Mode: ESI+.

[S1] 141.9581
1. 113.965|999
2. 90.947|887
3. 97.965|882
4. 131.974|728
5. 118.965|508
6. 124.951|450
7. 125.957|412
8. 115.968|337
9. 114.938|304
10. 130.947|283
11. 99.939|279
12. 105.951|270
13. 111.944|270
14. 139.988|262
Likely inorganic or metal-containing ion. This scan alone may not settle the call. Confidence 0.78. Observed at 10.0 min.

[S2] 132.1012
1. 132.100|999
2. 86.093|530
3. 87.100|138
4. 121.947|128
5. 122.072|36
The ion is C6H14NO2+. Observed at 9.8 min.

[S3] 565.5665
1. 565.564|999 C36H73N2O2+ (precursor)
2. 282.275|742
3. 310.312|617 C20H40NO+
4. 311.315|262
5. 281.300|260
6. 283.284|232
7. 327.339|187 C20H43N2O+
8. 309.328|173 C20H41N2+
9. 328.355|138 C21H46NO+
10. 299.228|121
11. 190.926|109
12. 209.074|104
13. 300.305|104
14. 295.145|90
Tentative composition C36H73N2O2+. Confidence 0.58. Observed at 9.8 min.
Chance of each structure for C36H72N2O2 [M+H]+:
  0.21 N-[2-(hexadecanoylamino)ethyl]octadecanamide, CCCCCCCCCCCCCCCCCC(=O)NCCNC(=O)CCCCCCCCCCCCCCC
  0.07 N-[4-(hexadecanoylamino)butyl]hexadecanamide, CCCCCCCCCCCCCCCC(=O)NCCCCNC(=O)CCCCCCCCCCCCCCC
  0.72 other

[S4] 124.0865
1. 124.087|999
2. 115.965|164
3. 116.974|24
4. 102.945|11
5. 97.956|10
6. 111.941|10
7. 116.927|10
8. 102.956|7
Tentative composition C6H10N3+. Observed at 9.9 min.

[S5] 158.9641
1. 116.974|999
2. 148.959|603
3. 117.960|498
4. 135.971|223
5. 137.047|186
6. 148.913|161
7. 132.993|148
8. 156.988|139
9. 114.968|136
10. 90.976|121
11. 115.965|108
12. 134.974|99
Likely inorganic or metal-containing ion. Confidence 0.80. Observed at 10.0 min.

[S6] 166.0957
1. 166.098|999 C8H12N3O+ (precursor)
2. 124.087|341 C6H10N3+
3. 161.085|43
4. 126.049|37
5. 103.056|31
6. 120.076|28
7. 149.050|27
8. 125.071|15 C6H9N2O+
Likely formula C8H11N3O ([M+H]+, ion C8H12N3O+). Confidence 0.83. Observed at 9.9 min.

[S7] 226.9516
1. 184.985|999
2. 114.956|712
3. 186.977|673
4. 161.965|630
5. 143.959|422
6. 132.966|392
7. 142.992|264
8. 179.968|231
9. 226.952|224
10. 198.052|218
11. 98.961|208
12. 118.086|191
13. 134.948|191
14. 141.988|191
Likely inorganic or metal-containing ion. This scan alone may not settle the call. Confidence 0.76. Observed at 10.0 min.

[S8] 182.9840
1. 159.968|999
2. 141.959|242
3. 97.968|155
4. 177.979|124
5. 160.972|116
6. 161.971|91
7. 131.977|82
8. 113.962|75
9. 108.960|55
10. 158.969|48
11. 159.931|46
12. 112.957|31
Likely inorganic or metal-containing ion. Confidence 0.80. Observed at 10.0 min.

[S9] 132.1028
1. 132.101|999 C6H14NO2+ (precursor)
2. 86.096|853 C5H12N+
3. 121.958|198
4. 86.611|50
Likely formula C6H13NO2 ([M+H]+, ion C6H14NO2+). This scan alone may not settle the call. Confidence 0.76. Observed at 9.7 min.
Chance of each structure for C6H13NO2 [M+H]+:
  0.28 Isoleucine, CCC(C)C(N)C(=O)O
  0.04 Leucine, CC(C)CC(N)C(=O)O
  0.68 other

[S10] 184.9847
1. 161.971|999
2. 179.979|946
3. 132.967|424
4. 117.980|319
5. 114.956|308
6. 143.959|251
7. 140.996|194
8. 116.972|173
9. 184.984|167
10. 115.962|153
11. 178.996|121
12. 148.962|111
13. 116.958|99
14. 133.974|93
Likely inorganic or metal-containing ion. This scan alone may not settle the call. Confidence 0.78. Observed at 10.0 min.

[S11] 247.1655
1. 247.166|999 C12H19N6+ (precursor)
2. 124.087|782 C6H10N3+
3. 189.110|100
4. 124.057|94
5. 125.090|83
6. 169.083|77
7. 181.975|74
8. 182.956|69
9. 124.038|68
10. 244.899|64
11. 165.985|63
12. 148.084|59
13. 230.067|58
14. 212.921|54
The ion is C12H19N6+. This scan alone may not settle the call. Confidence 0.96. Observed at 10.0 min.

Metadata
Organism or sample type: Staphylococcus epidermidis
MS platform: maXis
Sample metadata: material: bacterial culture supernatant extract; setting: healthy human skin isolate; medium: Tryptic Soy Broth; extract: methanol
Title: Staphylococcus healthy skin isolates
